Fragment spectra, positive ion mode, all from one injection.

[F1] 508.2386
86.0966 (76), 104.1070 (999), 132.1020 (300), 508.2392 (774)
By mass alone: 132.1020 C6H14NO2+, 104.1070 C5H14NO+, 86.0966 C5H12N+. Ranked ion formulas (unconfirmed): C22H38NO12+ (score 0.90, explains 91%). It comes off at 4.1 min.

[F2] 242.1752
85.0888 (46), 93.0700 (41, C7H9+), 95.0856 (149, C7H11+), 105.0700 (29), 107.0856 (49, C8H11+), 124.0759 (32, C7H10NO+), 133.1011 (32, C10H13+), 136.0757 (40), 164.0693 (47), 168.0652 (55), 180.1749 (51, C12H22N+ (CH2O3 lost)), 182.0806 (146), 192.0654 (71), 196.0967 (66), 196.1697 (739, C12H22NO+ (CH2O2 lost)), 198.1020 (37), 207.1019 (49), 210.0763 (258), 224.0917 (69), 224.1273 (77), 225.1115 (37), 242.1739 (999, C13H24NO3+ precursor)
C13H24NO3+; most likely C13H23NO3 as [M+H]+. No structure assigned. It comes off at 3.8 min.

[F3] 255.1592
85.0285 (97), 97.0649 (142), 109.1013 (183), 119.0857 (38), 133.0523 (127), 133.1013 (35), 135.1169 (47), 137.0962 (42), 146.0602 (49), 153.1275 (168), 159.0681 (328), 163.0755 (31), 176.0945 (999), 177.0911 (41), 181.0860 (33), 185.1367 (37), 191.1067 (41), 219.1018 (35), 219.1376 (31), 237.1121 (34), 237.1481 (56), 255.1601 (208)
The ion is C14H23O4+. A better scan would help confirm this. Much of the strong signal is not assigned to this ion. It comes off at 4.0 min.

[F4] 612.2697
86.0966 (367, C5H12N+), 102.0551 (80, C4H8NO2+), 113.0710 (90, C5H9N2O+), 120.0809 (923, C8H10N+), 124.0394 (999, C6H6NO2+), 141.0659 (135, C6H9N2O2+), 148.0604 (83, C5H10NO4+), 188.0377 (453, C7H10NO3S+), 205.0643 (649), 231.0977 (200, C9H15N2O5+), 233.1650 (538, C14H21N2O+), 253.0822 (114, C11H13N2O5+), 261.1600 (208, C15H21N2O2+), 270.1088 (74, C11H16N3O5+), 288.1192 (350, C11H18N3O6+), 295.0960 (249), 318.1812 (246, C17H24N3O3+), 334.1072 (71), 352.1175 (399, C12H22N3O7S+), 465.2143 (165), 548.2713 (91, C26H38N5O8+ (CH4OS lost)), 612.2701 (191, C27H42N5O9S+ precursor)
Tentative composition C27H42N5O9S+. It comes off at 3.8 min.

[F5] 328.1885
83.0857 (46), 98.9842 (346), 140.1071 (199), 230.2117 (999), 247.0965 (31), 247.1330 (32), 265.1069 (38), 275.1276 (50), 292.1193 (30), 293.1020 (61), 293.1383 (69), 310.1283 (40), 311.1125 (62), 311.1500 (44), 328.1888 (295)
Precursor loses H3PO4 to 230.2117. By mass alone: 140.1071 C8H14NO+. It comes off at 4.3 min.

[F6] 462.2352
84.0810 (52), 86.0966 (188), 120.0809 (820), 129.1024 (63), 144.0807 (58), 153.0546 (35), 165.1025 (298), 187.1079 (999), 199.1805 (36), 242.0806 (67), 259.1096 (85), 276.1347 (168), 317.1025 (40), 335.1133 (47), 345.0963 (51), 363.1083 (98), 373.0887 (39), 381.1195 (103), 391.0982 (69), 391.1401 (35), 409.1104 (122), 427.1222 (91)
By mass alone: 165.1025 C9H13N2O+, 144.0807 C10H10N+, 129.1024 C6H13N2O+, 120.0809 C8H10N+, 86.0966 C5H12N+, 84.0810 C5H10N+. Ranked ion formulas (unconfirmed): C22H32N5O6+ (score 0.08, explains 68%). It comes off at 2.8 min.

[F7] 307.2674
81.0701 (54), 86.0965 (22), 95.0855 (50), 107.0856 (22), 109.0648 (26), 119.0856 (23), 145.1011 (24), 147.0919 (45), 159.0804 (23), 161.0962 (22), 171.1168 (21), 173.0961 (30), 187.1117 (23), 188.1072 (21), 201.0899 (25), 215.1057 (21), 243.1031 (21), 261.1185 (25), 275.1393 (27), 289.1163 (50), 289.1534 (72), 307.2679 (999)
By mass alone: 107.0856 C8H11+, 95.0855 C7H11+, 86.0965 C5H12N+, 81.0701 C6H9+. It comes off at 4.2 min.

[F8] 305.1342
98.0601 (525, C5H8NO+), 99.0442 (37), 100.0757 (85, C5H10NO+), 104.1070 (58, C5H14NO+), 116.0707 (999, C5H10NO2+), 134.0812 (249, C5H12NO3+), 144.0656 (210, C6H10NO3+), 259.1442 (50), 269.1504 (36), 273.1233 (32)
Tentative composition C12H21N2O7+. It comes off at 2.7 min.

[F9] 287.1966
84.0810 (27, C5H10N+), 86.0966 (61, C5H12N+), 88.0758 (77, C4H10NO+), 100.0758 (15, C5H10NO+), 105.0700 (20, C8H9+), 107.0858 (16, C8H11+), 112.9998 (18), 116.0708 (23, C5H10NO2+), 118.0863 (19, C5H12NO2+), 128.0707 (31, C6H10NO2+), 129.1025 (23, C6H13N2O+), 184.1334 (21, C10H18NO2+), 194.1179 (20, C11H16NO2+ (C3H11NO2 lost)), 205.0854 (15), 212.1283 (199, C11H18NO3+ (C3H9NO lost)), 226.1078 (15), 226.1437 (43, C12H20NO3+ (C2H7NO lost)), 227.1391 (20, C11H19N2O3+ (C3H8O lost)), 230.1390 (66, C11H20NO4+ (C3H7N lost)), 255.1338 (25), 270.0978 (20), 287.1972 (999, C14H27N2O4+ precursor)
Tentative composition C14H27N2O4+. It comes off at 2.2 min.

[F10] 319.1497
98.0601 (194, C5H8NO+), 99.0441 (32), 104.1070 (36), 116.0707 (230, C5H10NO2+), 117.0547 (56, C5H9O3+), 134.0812 (999, C5H12NO3+), 140.0707 (177, C7H10NO2+), 158.0813 (884, C7H12NO3+), 186.0762 (59, C8H12NO4+), 211.0869 (81), 301.1167 (47)
Tentative composition C13H23N2O7+. This ion alone may not settle the call. It comes off at 3.0 min.

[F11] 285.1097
87.0442 (35), 101.0598 (490, C5H9O2+), 112.9998 (999, C3H6KO2+)
Tentative composition C12H22KO5+. This ion alone may not settle the call. It comes off at 3.0 min.

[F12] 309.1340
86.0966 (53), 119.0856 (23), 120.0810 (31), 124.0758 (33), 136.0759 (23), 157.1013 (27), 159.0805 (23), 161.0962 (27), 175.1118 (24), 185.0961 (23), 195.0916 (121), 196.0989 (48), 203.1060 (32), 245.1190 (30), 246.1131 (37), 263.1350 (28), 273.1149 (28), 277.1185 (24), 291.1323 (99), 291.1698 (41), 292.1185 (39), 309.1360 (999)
Precursor loses CH2O2 + H2O to 245.1190. By mass alone: 157.1013 C12H13+, 136.0759 C8H10NO+, 124.0758 C7H10NO+, 120.0810 C8H10N+, 119.0856 C9H11+, 86.0966 C5H12N+. It comes off at 4.0 min.

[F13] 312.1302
78.9674 (65), 98.0602 (86, C5H8NO+), 99.0634 (53), 105.0700 (86, C8H9+), 122.0966 (82, C8H12N+), 144.0657 (90, C6H10NO3+), 145.0693 (90), 150.9883 (42), 168.0148 (34), 180.0882 (999, C7H10N5O+), 294.0985 (52), 295.1291 (59)
C12H18N5O5+; most likely C12H17N5O5 as [M+H]+. No structure assigned. Likely class: Purine nucleosides. It comes off at 2.2 min.

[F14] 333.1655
84.0810 (52, C5H10N+), 86.0966 (96, C5H12N+), 93.0700 (49, C7H9+), 98.0601 (260, C5H8NO+), 99.0442 (70, C5H7O2+), 109.0649 (61, C7H9O+), 113.0597 (62, C6H9O2+), 116.0707 (294, C5H10NO2+), 117.0548 (60, C5H9O3+), 120.0809 (59, C8H10N+), 130.0864 (130, C6H12NO2+), 131.0704 (175, C6H11O3+), 134.0813 (675, C5H12NO3+), 140.0707 (218, C7H10NO2+), 148.0969 (999, C6H14NO3+), 154.0864 (74, C8H12NO2+), 158.0813 (698, C7H12NO3+), 172.0970 (851, C8H14NO3+), 200.0917 (54, C9H14NO4+), 315.0963 (74), 315.1324 (60), 315.1653 (61)
Tentatively Spectinomycin, CNC1C(O)C(NC)C2OC3(O)C(=O)CC(C)OC3OC2C1O (C14H24N2O7, [M+H]+). Likely class: Dioxanes. It comes off at 3.7 min.
Structure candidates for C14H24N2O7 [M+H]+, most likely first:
  Spectinomycin, CNC1C(O)C(NC)C2OC3(O)C(=O)CC(C)OC3OC2C1O: 57%
  other: 43%

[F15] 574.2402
86.0965 (32), 124.0870 (93, C6H10N3+), 146.0602 (31), 154.0976 (175, C7H12N3O+), 188.0707 (129), 189.0740 (31), 205.0975 (39), 213.1346 (39), 267.1458 (37), 284.1720 (311, C12H22N5O3+), 395.2407 (44, C18H31N6O4+), 419.2513 (118), 420.2357 (999), 437.2622 (810, C19H33N8O4+), 463.2415 (611, C20H31N8O5+), 494.2840 (472, C21H36N9O5+ (SO3 lost))
Tentative composition C21H36N9O8S+. It comes off at 2.7 min.

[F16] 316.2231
86.0966 (999, C5H12N+), 132.1020 (120, C6H14NO2+), 157.1337 (880, C8H17N2O+), 175.0754 (74), 185.1286 (347, C9H17N2O2+), 189.0910 (86), 193.0859 (57), 203.1071 (71), 203.1390 (94, C9H19N2O3+), 217.0864 (90), 217.1219 (61), 221.0811 (69), 235.0967 (115), 235.1324 (52), 245.1171 (53), 253.1070 (85), 263.0918 (122), 263.1280 (168), 281.1023 (141), 281.1387 (144), 299.1127 (95), 316.2261 (88, C15H30N3O4+ precursor)
Tentative composition C15H30N3O4+. This ion alone may not settle the call. It comes off at 4.3 min.

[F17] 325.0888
78.9673 (303, CH3S2+), 86.0965 (46, C5H12N+), 87.0442 (999, C4H7O2+), 98.0601 (947, C5H8NO+), 124.0758 (60, C7H10NO+), 134.0271 (298, C4H8NO2S+), 144.0656 (808, C6H10NO3+), 165.0040 (972, C5H9O2S2+), 173.0962 (55), 176.0379 (48, C6H10NO3S+), 182.0305 (659, C5H12NO2S2+), 215.1063 (47), 246.0435 (47, C9H12NO5S+ (C2H9NS lost)), 261.1144 (59), 262.1072 (48), 279.1317 (54), 289.1108 (52), 290.1029 (54), 294.0473 (61, C10H16NO5S2+ (CH5N lost)), 307.1271 (173), 308.1140 (85), 325.0892 (78, C11H21N2O5S2+ precursor)
Tentative composition C11H21N2O5S2+. It comes off at 3.6 min.

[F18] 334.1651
86.0966 (47, C5H12N+), 105.0700 (999, C8H9+), 122.0965 (977, C8H12N+), 157.0611 (33), 235.0966 (32), 253.0707 (38), 253.1072 (34), 281.1018 (56), 299.0758 (34), 299.1119 (47), 316.1266 (37), 334.1661 (316, C18H24NO5+ precursor)
C18H24NO5+; most likely C18H23NO5 as [M+H]+. No structure assigned. It comes off at 2.1 min.

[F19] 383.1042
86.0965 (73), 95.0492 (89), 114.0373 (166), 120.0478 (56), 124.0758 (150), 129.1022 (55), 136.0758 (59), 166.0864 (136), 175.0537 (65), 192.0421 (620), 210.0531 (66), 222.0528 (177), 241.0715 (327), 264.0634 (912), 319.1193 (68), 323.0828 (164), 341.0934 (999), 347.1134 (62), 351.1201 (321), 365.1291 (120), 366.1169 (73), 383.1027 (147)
Precursor loses C2H2O to 341.0934, C2H4O2 to 323.0828. By mass alone: 166.0864 C9H12NO2+, 136.0758 C8H10NO+, 129.1022 C6H13N2O+, 124.0758 C7H10NO+, 95.0492 C6H7O+, 86.0965 C5H12N+. Ranked ion formulas (unconfirmed): C18H18F3N2O2S+ (score 0.20, explains 80%). It comes off at 3.3 min.

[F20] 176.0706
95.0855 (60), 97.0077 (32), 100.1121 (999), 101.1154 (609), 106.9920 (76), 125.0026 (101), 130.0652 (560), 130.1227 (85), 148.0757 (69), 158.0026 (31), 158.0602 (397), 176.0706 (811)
C10H10NO2+; most likely C10H9NO2 as [M+H]+. No structure assigned. It comes off at 1.8 min.

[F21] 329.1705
86.0966 (116, C5H12N+), 97.0285 (235, C5H5O2+), 104.1071 (999, C5H14NO+), 109.0650 (37), 117.0547 (80, C5H9O3+), 118.0580 (46), 120.0809 (42, C8H10N+), 125.0234 (368, C6H5O3+), 129.1023 (34), 136.0758 (257, C8H10NO+), 138.0551 (54, C7H8NO2+), 169.1337 (153, C9H17N2O+), 177.0909 (35), 180.0657 (62, C9H10NO3+), 198.0762 (152, C9H12NO4+), 207.0770 (126), 208.0607 (85), 226.0710 (54, C10H12NO5+), 265.1050 (37), 275.1399 (103, C15H19N2O3+ (3 H2O lost)), 293.1499 (691, C15H21N2O4+ (2 H2O lost)), 294.0996 (59)
Tentative composition C15H25N2O6+. It comes off at 3.7 min.

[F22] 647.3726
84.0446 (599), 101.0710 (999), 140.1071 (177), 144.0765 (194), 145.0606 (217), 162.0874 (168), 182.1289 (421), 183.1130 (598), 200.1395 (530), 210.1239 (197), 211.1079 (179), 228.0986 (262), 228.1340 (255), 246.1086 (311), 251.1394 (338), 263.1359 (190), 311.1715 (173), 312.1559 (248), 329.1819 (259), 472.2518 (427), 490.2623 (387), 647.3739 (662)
By mass alone: 145.0606 C5H9N2O3+, 144.0765 C5H10N3O2+, 140.1071 C8H14NO+, 101.0710 C4H9N2O+, 84.0446 C4H6NO+. It comes off at 2.8 min.

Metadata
Source given for the study: environmental samples
Acquired on: Q Exactive
Study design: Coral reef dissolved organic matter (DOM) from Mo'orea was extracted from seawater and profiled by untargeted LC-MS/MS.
Setting: coral reef, Mo'orea
Material: seawater DOM (PPL extract)
Method: Q Exactive LC-MS/MS, PPL extract
Study: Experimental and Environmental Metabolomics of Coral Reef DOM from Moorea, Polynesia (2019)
